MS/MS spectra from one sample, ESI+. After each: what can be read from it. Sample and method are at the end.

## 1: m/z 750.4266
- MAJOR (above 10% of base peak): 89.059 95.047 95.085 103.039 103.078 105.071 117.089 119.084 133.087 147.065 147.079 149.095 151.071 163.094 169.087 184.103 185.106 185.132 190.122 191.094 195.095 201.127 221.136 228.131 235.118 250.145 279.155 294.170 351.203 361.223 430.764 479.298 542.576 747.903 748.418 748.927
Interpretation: By mass alone: 105.071 C8H9+, 103.039 C4H7O3+, 95.085 C7H11+, 89.059 C4H9O2+. Often a marker: 89.059 (polyethylene glycol unit); isomers are possible. Elutes at 227 s.

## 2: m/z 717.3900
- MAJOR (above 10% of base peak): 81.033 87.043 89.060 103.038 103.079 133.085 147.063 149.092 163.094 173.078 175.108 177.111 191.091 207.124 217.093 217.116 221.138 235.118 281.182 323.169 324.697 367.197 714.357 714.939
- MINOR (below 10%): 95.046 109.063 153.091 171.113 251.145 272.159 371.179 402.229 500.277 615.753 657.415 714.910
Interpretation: By mass alone: 103.038 C4H7O3+, 89.060 C4H9O2+, 87.043 C4H7O2+. Often a marker: 89.060 (polyethylene glycol unit); isomers are possible. Elutes at 224 s.

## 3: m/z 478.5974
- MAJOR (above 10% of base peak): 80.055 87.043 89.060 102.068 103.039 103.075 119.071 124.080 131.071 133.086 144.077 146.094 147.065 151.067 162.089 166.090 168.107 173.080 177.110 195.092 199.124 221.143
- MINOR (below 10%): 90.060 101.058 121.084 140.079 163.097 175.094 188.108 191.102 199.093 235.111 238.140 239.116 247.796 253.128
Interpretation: By mass alone: 103.039 C4H7O3+, 89.060 C4H9O2+, 87.043 C4H7O2+. Often a marker: 89.060 (polyethylene glycol unit); isomers are possible. Elutes at 223 s.

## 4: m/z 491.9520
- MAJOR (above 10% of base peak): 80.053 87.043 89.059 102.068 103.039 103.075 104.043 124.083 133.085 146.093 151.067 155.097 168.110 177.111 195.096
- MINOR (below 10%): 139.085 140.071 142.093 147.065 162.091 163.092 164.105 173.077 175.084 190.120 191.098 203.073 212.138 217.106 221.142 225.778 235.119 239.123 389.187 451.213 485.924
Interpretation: By mass alone: 103.039 C4H7O3+, 89.059 C4H9O2+, 87.043 C4H7O2+. Often a marker: 89.059 (polyethylene glycol unit); isomers are possible. Elutes at 225 s.

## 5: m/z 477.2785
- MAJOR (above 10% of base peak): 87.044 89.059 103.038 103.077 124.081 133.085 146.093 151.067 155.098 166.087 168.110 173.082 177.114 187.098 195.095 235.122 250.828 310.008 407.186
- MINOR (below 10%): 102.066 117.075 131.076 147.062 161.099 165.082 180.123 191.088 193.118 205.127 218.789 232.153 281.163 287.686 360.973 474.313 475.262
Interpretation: By mass alone: 166.087 C9H12NO2+, 103.038 C4H7O3+, 102.066 C3H8N3O+, 89.059 C4H9O2+, 87.044 C4H7O2+. Often a marker: 89.059 (polyethylene glycol unit); isomers are possible. Elutes at 224 s.

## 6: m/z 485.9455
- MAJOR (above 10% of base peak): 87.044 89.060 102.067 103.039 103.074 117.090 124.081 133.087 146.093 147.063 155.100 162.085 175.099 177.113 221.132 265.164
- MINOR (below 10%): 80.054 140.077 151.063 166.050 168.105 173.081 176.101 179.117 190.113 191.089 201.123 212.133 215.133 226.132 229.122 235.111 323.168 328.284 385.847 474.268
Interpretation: By mass alone: 103.039 C4H7O3+, 89.060 C4H9O2+, 87.044 C4H7O2+. Often a marker: 89.060 (polyethylene glycol unit); isomers are possible. Elutes at 225 s.

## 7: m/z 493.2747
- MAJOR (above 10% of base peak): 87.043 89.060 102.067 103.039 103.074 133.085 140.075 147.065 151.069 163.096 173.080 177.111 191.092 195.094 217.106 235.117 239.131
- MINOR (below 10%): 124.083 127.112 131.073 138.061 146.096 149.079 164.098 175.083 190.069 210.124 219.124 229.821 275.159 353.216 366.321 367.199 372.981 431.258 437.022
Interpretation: By mass alone: 146.096 C10H12N+, 127.112 C8H15O+, 103.039 C4H7O3+, 89.060 C4H9O2+, 87.043 C4H7O2+. Often a marker: 89.060 (polyethylene glycol unit); isomers are possible. Elutes at 226 s.

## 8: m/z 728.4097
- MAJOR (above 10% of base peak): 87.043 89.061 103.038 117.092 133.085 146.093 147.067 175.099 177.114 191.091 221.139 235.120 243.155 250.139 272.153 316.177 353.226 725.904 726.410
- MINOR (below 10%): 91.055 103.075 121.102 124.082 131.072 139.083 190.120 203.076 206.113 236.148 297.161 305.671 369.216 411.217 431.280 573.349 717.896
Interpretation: By mass alone: 121.102 C9H13+, 103.038 C4H7O3+, 89.061 C4H9O2+, 87.043 C4H7O2+. Often a marker: 89.061 (polyethylene glycol unit); isomers are possible. Elutes at 225 s.

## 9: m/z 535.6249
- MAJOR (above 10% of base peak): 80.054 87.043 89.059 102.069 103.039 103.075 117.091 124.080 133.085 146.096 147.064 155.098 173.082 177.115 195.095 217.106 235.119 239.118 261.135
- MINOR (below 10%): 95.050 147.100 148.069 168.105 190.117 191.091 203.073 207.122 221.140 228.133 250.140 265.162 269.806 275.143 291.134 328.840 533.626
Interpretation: By mass alone: 146.096 C10H12N+, 117.091 C6H13O2+, 103.039 C4H7O3+, 95.050 C6H7O+, 89.059 C4H9O2+, 87.043 C4H7O2+. Often a marker: 89.059 (polyethylene glycol unit); isomers are possible. Elutes at 228 s.

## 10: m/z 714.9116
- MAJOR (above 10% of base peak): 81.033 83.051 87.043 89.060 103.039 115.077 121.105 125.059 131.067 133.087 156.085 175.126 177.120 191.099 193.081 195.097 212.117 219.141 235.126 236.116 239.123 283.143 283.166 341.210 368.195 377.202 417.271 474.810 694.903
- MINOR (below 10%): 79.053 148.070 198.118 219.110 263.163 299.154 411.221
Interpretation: Neutral losses: HF to 694.903. By mass alone: 103.039 C4H7O3+, 89.060 C4H9O2+. Elutes at 224 s.

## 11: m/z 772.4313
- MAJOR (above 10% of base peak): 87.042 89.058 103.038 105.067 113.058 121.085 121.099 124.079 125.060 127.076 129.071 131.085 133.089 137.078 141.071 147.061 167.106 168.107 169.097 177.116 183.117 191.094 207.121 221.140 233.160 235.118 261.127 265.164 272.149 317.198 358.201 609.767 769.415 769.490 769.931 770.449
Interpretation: By mass alone: 131.085 C10H11+, 127.076 C7H11O2+, 125.060 C7H9O2+, 103.038 C4H7O3+. Elutes at 228 s.

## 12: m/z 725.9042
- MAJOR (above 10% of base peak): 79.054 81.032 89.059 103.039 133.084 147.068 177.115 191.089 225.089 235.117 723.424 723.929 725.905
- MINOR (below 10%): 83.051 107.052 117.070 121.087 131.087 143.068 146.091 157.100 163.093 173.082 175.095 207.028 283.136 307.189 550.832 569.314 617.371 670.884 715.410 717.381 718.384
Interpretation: By mass alone: 157.100 C12H13+, 117.070 C9H9+, 103.039 C4H7O3+, 89.059 C4H9O2+, 79.054 C6H7+. Often a marker: 89.059 (polyethylene glycol unit); isomers are possible. Elutes at 223 s.

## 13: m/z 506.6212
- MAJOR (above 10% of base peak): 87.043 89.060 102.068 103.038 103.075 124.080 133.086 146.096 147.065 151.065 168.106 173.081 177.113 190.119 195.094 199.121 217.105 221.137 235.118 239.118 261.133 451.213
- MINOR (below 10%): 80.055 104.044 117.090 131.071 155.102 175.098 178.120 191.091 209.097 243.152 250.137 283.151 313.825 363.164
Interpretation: By mass alone: 146.096 C10H12N+, 131.071 C6H11O3+, 103.038 C4H7O3+, 89.060 C4H9O2+, 87.043 C4H7O2+. Often a marker: 89.060 (polyethylene glycol unit); isomers are possible. Elutes at 226 s.

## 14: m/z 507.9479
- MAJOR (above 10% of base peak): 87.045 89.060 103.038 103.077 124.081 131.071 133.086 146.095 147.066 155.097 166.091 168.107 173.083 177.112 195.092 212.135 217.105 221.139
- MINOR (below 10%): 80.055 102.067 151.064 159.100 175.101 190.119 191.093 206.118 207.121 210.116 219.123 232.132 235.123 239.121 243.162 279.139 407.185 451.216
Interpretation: By mass alone: 131.071 C6H11O3+, 103.038 C4H7O3+, 89.060 C4H9O2+, 87.045 C4H7O2+. Often a marker: 89.060 (polyethylene glycol unit); isomers are possible. Elutes at 226 s.

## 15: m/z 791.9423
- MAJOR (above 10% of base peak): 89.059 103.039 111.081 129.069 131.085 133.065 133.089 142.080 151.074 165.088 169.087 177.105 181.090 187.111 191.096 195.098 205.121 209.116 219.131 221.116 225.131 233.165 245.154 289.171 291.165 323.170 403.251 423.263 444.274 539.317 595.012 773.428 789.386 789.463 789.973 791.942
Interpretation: By mass alone: 131.085 C10H11+, 129.069 C10H9+, 111.081 C7H11O+, 103.039 C4H7O3+, 89.059 C4H9O2+. Often a marker: 89.059 (polyethylene glycol unit); isomers are possible. Elutes at 228 s.

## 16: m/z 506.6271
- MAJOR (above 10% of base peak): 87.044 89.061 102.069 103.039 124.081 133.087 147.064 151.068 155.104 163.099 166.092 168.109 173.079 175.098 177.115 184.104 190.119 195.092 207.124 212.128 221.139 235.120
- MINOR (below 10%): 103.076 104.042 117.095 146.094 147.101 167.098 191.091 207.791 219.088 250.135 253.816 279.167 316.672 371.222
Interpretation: By mass alone: 103.039 C4H7O3+, 89.061 C4H9O2+, 87.044 C4H7O2+. Often a marker: 89.061 (polyethylene glycol unit); isomers are possible. Elutes at 227 s.

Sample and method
Sample origin: Homo sapiens
Instrument: maXis impact HD
Extract: 90% ethanol-water
Method: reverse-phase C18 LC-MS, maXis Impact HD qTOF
Material: stool (fecal swab)
Data set: American Gut Phase 1 - Metabolomics
